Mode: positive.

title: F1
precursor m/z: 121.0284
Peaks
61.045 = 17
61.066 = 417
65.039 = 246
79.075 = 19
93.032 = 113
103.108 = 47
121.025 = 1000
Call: Fragments with one fitting formula: 65.039 C5H5+. No confident formula. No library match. Elutes at 7 s.

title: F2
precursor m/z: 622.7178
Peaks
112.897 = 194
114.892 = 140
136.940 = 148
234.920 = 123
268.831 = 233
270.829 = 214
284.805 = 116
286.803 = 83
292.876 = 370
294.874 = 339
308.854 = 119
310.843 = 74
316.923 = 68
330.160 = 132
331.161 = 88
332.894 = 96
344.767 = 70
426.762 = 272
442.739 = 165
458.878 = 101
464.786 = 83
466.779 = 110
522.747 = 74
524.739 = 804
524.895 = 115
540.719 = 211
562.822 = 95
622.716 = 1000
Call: Likely inorganic or metal-containing ion. Confidence 0.80. Elutes at 25 s.

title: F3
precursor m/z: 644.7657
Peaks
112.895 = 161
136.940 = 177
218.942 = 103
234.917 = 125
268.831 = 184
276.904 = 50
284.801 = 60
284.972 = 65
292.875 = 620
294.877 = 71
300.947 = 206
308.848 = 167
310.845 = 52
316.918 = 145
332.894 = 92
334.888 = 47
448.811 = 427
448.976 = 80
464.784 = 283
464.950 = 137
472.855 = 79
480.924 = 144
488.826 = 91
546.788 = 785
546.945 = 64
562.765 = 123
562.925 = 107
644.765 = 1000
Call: Likely inorganic or metal-containing ion. Confidence 0.80. Elutes at 25 s.

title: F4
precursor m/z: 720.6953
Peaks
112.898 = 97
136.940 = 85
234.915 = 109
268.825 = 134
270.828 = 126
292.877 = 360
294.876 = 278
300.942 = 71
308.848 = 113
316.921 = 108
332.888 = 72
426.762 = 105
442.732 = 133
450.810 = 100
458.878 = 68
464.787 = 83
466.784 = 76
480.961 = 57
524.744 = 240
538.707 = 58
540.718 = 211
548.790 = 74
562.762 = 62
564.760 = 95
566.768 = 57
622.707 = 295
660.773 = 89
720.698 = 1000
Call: Tentative composition C48H91NNaO+. Some main peaks are unassigned, so the spectrum may be mixed. Elutes at 25 s.

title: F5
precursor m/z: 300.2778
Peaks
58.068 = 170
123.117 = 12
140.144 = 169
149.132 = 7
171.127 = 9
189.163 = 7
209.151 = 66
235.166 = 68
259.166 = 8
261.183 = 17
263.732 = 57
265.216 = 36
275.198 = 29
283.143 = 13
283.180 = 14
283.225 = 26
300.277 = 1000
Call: No confident formula. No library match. Elutes at 47 s.

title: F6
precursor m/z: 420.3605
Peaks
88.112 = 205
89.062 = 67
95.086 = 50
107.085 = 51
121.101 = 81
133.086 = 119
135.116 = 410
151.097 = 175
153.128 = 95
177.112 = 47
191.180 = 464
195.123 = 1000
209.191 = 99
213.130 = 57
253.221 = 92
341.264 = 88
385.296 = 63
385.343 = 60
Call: Fragments with one fitting formula: 121.101 C9H13+, 107.085 C8H11+, 88.112 C5H14N+. No confident formula. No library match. Elutes at 51 s.

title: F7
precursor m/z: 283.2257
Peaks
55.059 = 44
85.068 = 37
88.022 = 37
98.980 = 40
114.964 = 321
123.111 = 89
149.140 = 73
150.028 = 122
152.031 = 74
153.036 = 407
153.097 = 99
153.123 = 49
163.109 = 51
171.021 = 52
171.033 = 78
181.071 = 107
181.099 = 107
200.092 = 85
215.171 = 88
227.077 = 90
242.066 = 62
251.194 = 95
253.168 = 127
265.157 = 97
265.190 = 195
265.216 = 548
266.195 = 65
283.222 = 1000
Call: Losses from the precursor: H2O to 265.216. Fragments with one fitting formula: 149.140 C5H17N4O+. No confident formula. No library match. Elutes at 54 s.

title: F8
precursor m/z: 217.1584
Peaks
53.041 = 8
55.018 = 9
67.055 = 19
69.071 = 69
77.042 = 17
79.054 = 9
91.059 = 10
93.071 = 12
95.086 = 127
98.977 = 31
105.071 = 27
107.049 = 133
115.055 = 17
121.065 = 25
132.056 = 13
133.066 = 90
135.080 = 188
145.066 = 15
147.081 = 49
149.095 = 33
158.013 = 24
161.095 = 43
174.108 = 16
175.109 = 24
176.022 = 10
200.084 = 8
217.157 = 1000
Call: Tentative formulas, best first: C15H21O+ (62% of fragment height). Assuming C15H21O+: main product ions: 147.081 C10H11O+, 135.080 C9H11O+, 133.066 C9H9O+, 121.065 C8H9O+, 115.055 C9H7+, 107.049 C7H7O+, 105.071 C8H9+, 95.086 C7H11+, 93.071 C7H9+, 79.054 C6H7+, 67.055 C5H7+, 55.018 C3H3O+. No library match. Elutes at 56 s.

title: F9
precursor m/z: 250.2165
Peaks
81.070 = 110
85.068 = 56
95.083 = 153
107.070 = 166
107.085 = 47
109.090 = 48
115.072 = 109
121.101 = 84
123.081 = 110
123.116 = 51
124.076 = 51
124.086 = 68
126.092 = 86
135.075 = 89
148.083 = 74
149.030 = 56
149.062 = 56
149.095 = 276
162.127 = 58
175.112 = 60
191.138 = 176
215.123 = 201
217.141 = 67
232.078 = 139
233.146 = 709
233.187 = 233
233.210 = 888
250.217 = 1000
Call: Fragments with one fitting formula: 124.076 C7H10NO+, 123.081 C8H11O+, 121.101 C9H13+, 107.085 C8H11+, 81.070 C6H9+. No confident formula. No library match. Elutes at 60 s.

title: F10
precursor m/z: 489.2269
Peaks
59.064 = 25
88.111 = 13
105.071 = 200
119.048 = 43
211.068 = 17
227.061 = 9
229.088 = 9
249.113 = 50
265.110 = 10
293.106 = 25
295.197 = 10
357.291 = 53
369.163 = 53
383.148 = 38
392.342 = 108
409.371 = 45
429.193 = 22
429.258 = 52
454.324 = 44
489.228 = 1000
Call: Fragments with one fitting formula: 105.071 C8H9+, 88.111 C5H14N+. No confident formula. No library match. Elutes at 92 s.

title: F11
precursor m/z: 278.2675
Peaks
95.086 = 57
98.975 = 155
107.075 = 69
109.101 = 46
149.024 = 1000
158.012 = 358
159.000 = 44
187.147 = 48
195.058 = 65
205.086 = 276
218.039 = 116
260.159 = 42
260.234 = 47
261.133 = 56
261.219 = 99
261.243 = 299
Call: Losses from the precursor: NH3 to 261.243. No confident formula. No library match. Elutes at 100 s.

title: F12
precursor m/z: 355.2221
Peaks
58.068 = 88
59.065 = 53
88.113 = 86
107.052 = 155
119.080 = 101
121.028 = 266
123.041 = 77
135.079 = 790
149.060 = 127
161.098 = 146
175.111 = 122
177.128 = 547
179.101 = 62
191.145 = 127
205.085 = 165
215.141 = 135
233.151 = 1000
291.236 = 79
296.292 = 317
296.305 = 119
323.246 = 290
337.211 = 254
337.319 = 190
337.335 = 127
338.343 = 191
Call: Losses from the precursor: H2O to 337.211. Fragments with one fitting formula: 119.080 C4H11N2O2+. Tentative formulas, best first: C21H32NaO3+ (48% of fragment height). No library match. Elutes at 111 s.

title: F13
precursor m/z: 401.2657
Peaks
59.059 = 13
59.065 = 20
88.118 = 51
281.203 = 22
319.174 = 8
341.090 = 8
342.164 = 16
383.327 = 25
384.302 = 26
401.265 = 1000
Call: Tentative composition C23H38NaO4+. This ion alone may not settle the call. Elutes at 137 s.

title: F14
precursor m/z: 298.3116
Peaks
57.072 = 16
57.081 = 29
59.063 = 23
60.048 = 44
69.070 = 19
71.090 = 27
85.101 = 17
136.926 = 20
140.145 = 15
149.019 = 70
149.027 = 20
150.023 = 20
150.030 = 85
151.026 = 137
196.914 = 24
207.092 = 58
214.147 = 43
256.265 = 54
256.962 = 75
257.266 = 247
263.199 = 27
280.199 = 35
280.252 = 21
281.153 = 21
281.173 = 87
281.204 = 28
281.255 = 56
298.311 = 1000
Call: Tentative composition C19H40NO+. A better scan would help confirm this. Elutes at 152 s.

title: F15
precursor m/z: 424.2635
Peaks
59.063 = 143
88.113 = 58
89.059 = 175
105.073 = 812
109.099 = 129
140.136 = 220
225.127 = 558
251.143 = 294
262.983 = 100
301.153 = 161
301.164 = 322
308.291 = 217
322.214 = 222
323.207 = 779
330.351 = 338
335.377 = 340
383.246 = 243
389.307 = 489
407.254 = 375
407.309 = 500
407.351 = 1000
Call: Fragments with one fitting formula: 89.059 C4H9O2+, 88.113 C5H14N+. Often a marker: 89.059 (polyethylene glycol unit); isomers are possible. No confident formula. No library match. Elutes at 153 s.

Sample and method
Sample origin: Mus musculus
Study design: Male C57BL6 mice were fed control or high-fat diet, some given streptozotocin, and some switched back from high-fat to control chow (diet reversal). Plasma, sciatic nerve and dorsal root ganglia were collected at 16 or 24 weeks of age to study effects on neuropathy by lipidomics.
This injection: treatment: high-fat diet; time: 16 weeks of age; material: dorsal root ganglia; strain: C57BL/6
Data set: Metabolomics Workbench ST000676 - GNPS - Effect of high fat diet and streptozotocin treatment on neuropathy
